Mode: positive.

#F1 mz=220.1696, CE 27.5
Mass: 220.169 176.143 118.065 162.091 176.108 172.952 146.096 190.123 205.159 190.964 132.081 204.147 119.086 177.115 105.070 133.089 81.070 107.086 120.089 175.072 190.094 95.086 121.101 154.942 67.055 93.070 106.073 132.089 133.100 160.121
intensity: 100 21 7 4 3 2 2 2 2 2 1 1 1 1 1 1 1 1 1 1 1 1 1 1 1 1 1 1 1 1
assignment: [precursor] [C12H18N+ loss of C2H4O] [C8H8N+ loss of C6H14O] [C10H12NO+ loss of C4H10] [C11H14NO+ loss of C3H8] - - [C12H16NO+ loss of C2H6] - - [C9H10N+ loss of C5H12O] - [C9H11+ loss of C5H11NO] - [C8H9+ loss of C6H13NO] - - - - - - - - - - - - - - -
Result: Likely formula C14H21NO ([M+H]+, ion C14H22NO+).

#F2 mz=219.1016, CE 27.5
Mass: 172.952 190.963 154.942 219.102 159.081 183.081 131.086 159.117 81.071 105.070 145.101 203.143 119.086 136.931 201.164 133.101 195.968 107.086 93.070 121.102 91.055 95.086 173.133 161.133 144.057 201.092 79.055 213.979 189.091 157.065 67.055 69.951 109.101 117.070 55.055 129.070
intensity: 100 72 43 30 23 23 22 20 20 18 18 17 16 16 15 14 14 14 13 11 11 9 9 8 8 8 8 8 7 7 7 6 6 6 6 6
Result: Ion formula probably C13H15O3+.

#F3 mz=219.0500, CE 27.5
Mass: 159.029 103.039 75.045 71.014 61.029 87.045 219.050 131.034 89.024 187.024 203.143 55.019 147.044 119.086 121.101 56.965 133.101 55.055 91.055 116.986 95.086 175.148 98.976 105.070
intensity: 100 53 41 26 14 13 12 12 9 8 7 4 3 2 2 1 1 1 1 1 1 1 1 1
assignment: [C6H7O5+ loss of C2H4O2] [C4H7O3+ loss of C4H4O4] [C3H7O2+ loss of C5H4O5] [C3H3O2+ loss of C5H8O5] [C2H5O2+ loss of C6H6O5] [C4H7O2+ loss of C4H4O5] [precursor] [C5H7O4+ loss of C3H4O3] [C3H5O3+ loss of C5H6O4] [C7H7O6+ loss of CH4O] - [C3H3O+ loss of C5H8O6] - - - - - - - - - - - -
Result: Likely formula C8H10O7 ([M+H]+, ion C8H11O7+).

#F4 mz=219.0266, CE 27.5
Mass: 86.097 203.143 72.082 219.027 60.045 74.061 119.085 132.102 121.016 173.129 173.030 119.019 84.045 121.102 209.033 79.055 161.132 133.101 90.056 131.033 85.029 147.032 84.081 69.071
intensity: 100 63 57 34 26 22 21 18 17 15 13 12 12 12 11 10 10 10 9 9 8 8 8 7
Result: Fragments with one fitting formula: 90.056 C3H8NO2+, 85.029 C4H5O2+, 84.045 C4H6NO+, 79.055 C6H7+, 74.061 C3H8NO+. Formula: undetermined. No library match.

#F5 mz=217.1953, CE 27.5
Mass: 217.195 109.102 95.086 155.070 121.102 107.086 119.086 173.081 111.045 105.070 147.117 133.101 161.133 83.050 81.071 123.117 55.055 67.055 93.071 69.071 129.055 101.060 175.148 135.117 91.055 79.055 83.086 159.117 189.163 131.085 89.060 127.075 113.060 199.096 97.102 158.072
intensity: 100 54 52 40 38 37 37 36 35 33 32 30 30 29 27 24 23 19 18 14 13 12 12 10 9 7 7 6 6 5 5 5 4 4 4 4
assignment: [precursor] [C8H13+ loss of C8H12] [C7H11+ loss of C9H14] - [C9H13+ loss of C7H12] [C8H11+ loss of C8H14] [C9H11+ loss of C7H14] - - [C8H9+ loss of C8H16] [C11H15+ loss of C5H10] [C10H13+ loss of C6H12] [C12H17+ loss of C4H8] - [C6H9+ loss of C10H16] [C9H15+ loss of C7H10] [C4H7+ loss of C12H18] [C5H7+ loss of C11H18] [C7H9+ loss of C9H16] [C5H9+ loss of C11H16] - - [C13H19+ loss of C3H6] [C10H15+ loss of C6H10] [C7H7+ loss of C9H18] [C6H7+ loss of C10H18] [C6H11+ loss of C10H14] [C12H15+ loss of C4H10] - [C10H11+ loss of C6H14] - - - - [C7H13+ loss of C9H12] -
Result: Ion formula probably C16H25+.

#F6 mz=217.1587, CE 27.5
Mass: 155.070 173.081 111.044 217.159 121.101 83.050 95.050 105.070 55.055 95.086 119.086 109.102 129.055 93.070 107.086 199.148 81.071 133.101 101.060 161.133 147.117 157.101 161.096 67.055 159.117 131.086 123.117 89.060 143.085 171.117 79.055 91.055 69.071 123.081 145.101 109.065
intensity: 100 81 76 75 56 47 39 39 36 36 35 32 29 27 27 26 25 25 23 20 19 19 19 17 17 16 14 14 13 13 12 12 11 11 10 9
assignment: - - - [precursor] [C9H13+ loss of C6H8O] [C5H7O+ loss of C10H14] [C6H7O+ loss of C9H14] [C8H9+ loss of C7H12O] [C4H7+ loss of C11H14O] [C7H11+ loss of C8H10O] [C9H11+ loss of C6H10O] [C8H13+ loss of C7H8O] - [C7H9+ loss of C8H12O] [C8H11+ loss of C7H10O] [C15H19+ loss of H2O] [C6H9+ loss of C9H12O] [C10H13+ loss of C5H8O] - [C12H17+ loss of C3H4O] [C11H15+ loss of C4H6O] [C12H13+ loss of C3H8O] [C11H13O+ loss of C4H8] [C5H7+ loss of C10H14O] [C12H15+ loss of C3H6O] [C10H11+ loss of C5H10O] [C9H15+ loss of C6H6O] - [C11H11+ loss of C4H10O] [C13H15+ loss of C2H6O] [C6H7+ loss of C9H14O] [C7H7+ loss of C8H14O] [C5H9+ loss of C10H12O] [C8H11O+ loss of C7H10] [C11H13+ loss of C4H8O] [C7H9O+ loss of C8H12]
Result: Composition C15H21O+; not identified further.

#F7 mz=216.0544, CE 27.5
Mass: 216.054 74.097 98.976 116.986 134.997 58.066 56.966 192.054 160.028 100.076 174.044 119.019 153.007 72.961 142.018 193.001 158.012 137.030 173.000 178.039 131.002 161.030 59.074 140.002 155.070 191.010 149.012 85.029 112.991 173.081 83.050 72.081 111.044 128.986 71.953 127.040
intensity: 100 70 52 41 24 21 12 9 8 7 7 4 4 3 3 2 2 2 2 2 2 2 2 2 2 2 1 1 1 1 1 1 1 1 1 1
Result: Likely calcium adduct ion: CaC7H14NO4+.

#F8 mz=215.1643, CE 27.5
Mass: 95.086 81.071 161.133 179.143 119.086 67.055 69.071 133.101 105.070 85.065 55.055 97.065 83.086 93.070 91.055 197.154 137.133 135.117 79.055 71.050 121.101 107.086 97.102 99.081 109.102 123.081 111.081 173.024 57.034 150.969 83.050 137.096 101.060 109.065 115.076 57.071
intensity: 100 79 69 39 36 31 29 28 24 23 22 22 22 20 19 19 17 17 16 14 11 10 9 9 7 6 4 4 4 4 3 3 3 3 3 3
assignment: [C7H11+ loss of C5H12O3] [C6H9+ loss of C6H14O3] [C12H17+ loss of 3 H2O] [C12H19O+ loss of 2 H2O] [C9H11+ loss of C3H12O3] [C5H7+ loss of C7H16O3] [C5H9+ loss of C7H14O3] [C10H13+ loss of C2H10O3] [C8H9+ loss of C4H14O3] [C5H9O+ loss of C7H14O2] [C4H7+ loss of C8H16O3] [C6H9O+ loss of C6H14O2] [C6H11+ loss of C6H12O3] [C7H9+ loss of C5H14O3] [C7H7+ loss of C5H16O3] [C12H21O2+ loss of H2O] [C10H17+ loss of C2H6O3] [C10H15+ loss of C2H8O3] [C6H7+ loss of C6H16O3] [C4H7O+ loss of C8H16O2] [C9H13+ loss of C3H10O3] [C8H11+ loss of C4H12O3] [C7H13+ loss of C5H10O3] [C6H11O+ loss of C6H12O2] [C8H13+ loss of C4H10O3] - [C7H11O+ loss of C5H12O2] - - - - - - - - -
Result: Likely formula C12H22O3 ([M+H]+, ion C12H23O3+).

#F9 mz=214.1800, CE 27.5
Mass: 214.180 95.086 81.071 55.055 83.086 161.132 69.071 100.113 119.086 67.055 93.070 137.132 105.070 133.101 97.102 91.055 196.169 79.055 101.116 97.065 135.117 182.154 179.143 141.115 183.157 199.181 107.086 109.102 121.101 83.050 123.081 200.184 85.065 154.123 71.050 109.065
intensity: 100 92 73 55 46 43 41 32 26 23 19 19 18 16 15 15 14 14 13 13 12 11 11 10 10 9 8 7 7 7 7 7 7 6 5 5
assignment: [precursor] [C7H11+ loss of C5H13NO2] [C6H9+ loss of C6H15NO2] [C4H7+ loss of C8H17NO2] [C6H11+ loss of C6H13NO2] [C12H17+ loss of 2 H2O + NH3] [C5H9+ loss of C7H15NO2] [C6H14N+ loss of C6H10O2] [C9H11+ loss of C3H13NO2] [C5H7+ loss of C7H17NO2] [C7H9+ loss of C5H15NO2] [C10H17+ loss of C2H7NO2] [C8H9+ loss of C4H15NO2] [C10H13+ loss of C2H11NO2] [C7H13+ loss of C5H11NO2] [C7H7+ loss of C5H17NO2] [C12H22NO+ loss of H2O] [C6H7+ loss of C6H17NO2] - [C6H9O+ loss of C6H15NO] [C10H15+ loss of C2H9NO2] [C11H20NO+ loss of CH4O] [C12H19O+ loss of H2O + NH3] - - - [C8H11+ loss of C4H13NO2] [C8H13+ loss of C4H11NO2] [C9H13+ loss of C3H11NO2] [C5H7O+ loss of C7H17NO] - - [C5H9O+ loss of C7H15NO] [C9H16NO+ loss of C3H8O] [C4H7O+ loss of C8H17NO] [C7H9O+ loss of C5H15NO]
Result: Likely formula C12H23NO2 ([M+H]+, ion C12H24NO2+).
Ranked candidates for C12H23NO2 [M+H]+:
- NCCCCC=CCCCCCC(=O)O (in silico) (12%)
- not listed (88%)

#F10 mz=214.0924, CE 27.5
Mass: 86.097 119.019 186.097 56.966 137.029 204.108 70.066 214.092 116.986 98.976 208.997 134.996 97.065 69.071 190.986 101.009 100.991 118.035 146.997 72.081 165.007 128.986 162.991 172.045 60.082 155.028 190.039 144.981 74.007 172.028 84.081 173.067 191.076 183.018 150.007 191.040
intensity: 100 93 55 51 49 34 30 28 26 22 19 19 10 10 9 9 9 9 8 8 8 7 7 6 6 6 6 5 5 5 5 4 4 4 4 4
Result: Losses from the precursor: CO to 186.097. Fragments with one fitting formula: 70.066 C4H8N+. Formula: undetermined. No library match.

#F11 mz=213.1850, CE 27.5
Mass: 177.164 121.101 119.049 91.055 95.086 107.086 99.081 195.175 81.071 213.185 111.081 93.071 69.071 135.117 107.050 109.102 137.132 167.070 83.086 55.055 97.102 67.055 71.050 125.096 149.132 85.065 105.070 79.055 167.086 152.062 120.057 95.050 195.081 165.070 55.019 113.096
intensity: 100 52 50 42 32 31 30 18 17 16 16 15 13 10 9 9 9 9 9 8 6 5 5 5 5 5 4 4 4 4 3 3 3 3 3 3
assignment: [C13H21+ loss of 2 H2O] - - [C7H7+ loss of C6H18O2] [C7H11+ loss of C6H14O2] [C8H11+ loss of C5H14O2] [C6H11O+ loss of C7H14O] [C13H23O+ loss of H2O] [C6H9+ loss of C7H16O2] [precursor] [C7H11O+ loss of C6H14O] [C7H9+ loss of C6H16O2] [C5H9+ loss of C8H16O2] [C10H15+ loss of C3H10O2] - [C8H13+ loss of C5H12O2] [C10H17+ loss of C3H8O2] - [C6H11+ loss of C7H14O2] [C4H7+ loss of C9H18O2] [C7H13+ loss of C6H12O2] [C5H7+ loss of C8H18O2] [C4H7O+ loss of C9H18O] [C8H13O+ loss of C5H12O] [C11H17+ loss of C2H8O2] [C5H9O+ loss of C8H16O] [C8H9+ loss of C5H16O2] [C6H7+ loss of C7H18O2] - - - - - - - -
Result: Likely formula C13H24O2 ([M+H]+, ion C13H25O2+).

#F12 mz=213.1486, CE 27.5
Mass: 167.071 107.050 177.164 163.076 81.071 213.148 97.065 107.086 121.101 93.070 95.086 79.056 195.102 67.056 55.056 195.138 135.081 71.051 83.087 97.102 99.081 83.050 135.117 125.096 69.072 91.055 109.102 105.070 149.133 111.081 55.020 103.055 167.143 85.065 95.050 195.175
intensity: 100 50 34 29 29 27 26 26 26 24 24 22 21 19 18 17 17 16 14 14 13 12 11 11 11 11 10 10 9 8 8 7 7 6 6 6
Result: Composition C12H21O3+; not identified further.

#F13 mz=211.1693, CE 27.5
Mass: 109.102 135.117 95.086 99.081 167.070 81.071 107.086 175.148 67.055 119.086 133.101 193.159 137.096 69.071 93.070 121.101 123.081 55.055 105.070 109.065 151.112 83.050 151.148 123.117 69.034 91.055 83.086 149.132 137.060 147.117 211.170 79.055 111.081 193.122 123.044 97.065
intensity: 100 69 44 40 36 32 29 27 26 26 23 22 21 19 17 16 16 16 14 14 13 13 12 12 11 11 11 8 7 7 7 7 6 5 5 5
assignment: [C8H13+ loss of C5H10O2] [C10H15+ loss of C3H8O2] [C7H11+ loss of C6H12O2] [C6H11O+ loss of C7H12O] - [C6H9+ loss of C7H14O2] [C8H11+ loss of C5H12O2] [C13H19+ loss of 2 H2O] [C5H7+ loss of C8H16O2] - [C10H13+ loss of C3H10O2] [C13H21O+ loss of H2O] [C9H13O+ loss of C4H10O] [C5H9+ loss of C8H14O2] [C7H9+ loss of C6H14O2] [C9H13+ loss of C4H10O2] [C8H11O+ loss of C5H12O] [C4H7+ loss of C9H16O2] [C8H9+ loss of C5H14O2] [C7H9O+ loss of C6H14O] [C10H15O+ loss of C3H8O] [C5H7O+ loss of C8H16O] [C11H19+ loss of C2H4O2] [C9H15+ loss of C4H8O2] [C4H5O+ loss of C9H18O] [C7H7+ loss of C6H16O2] [C6H11+ loss of C7H12O2] [C11H17+ loss of C2H6O2] - [C11H15+ loss of C2H8O2] [precursor] [C6H7+ loss of C7H16O2] [C7H11O+ loss of C6H12O] - - [C6H9O+ loss of C7H14O]
Result: Likely formula C13H22O2 ([M+H]+, ion C13H23O2+).

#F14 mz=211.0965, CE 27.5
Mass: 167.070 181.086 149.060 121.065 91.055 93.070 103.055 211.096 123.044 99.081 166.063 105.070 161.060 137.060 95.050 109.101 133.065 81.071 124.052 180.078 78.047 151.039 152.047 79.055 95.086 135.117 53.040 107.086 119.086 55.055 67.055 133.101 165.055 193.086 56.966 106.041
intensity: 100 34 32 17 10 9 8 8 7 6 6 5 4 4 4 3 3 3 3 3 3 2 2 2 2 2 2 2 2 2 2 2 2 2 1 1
assignment: [C9H11O3+ loss of C2H4O] [C10H13O3+ loss of CH2O] [C9H9O2+ loss of C2H6O2] [C8H9O+ loss of C3H6O3] [C7H7+ loss of C4H8O4] [C7H9+ loss of C4H6O4] [C8H7+ loss of C3H8O4] [precursor] [C7H7O2+ loss of C4H8O2] [C6H11O+ loss of C5H4O3] - [C8H9+ loss of C3H6O4] [C10H9O2+ loss of CH6O2] [C8H9O2+ loss of C3H6O2] [C6H7O+ loss of C5H8O3] - - - - - - - - - - - - - - - - - - - - -
Result: Ion formula probably C11H15O4+. This spectrum alone may not be enough to confirm it.

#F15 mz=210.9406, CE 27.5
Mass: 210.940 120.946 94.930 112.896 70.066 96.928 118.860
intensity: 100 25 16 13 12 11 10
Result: Likely inorganic or metal-containing ion.

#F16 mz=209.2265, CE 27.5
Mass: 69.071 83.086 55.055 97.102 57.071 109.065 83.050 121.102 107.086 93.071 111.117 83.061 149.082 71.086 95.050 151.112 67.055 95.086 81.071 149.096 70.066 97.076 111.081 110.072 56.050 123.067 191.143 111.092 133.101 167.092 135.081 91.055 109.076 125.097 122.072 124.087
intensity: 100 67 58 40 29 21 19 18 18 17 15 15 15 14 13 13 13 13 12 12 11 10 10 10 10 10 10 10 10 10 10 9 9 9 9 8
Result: Fragments with one fitting formula: 111.117 C8H15+, 97.102 C7H13+, 95.086 C7H11+, 83.086 C6H11+, 81.071 C6H9+, 71.086 C5H11+, 67.055 C5H7+. Formula: undetermined. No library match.

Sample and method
Source given for the study: Solidago canadensis
MS platform: Q Exactive
Title: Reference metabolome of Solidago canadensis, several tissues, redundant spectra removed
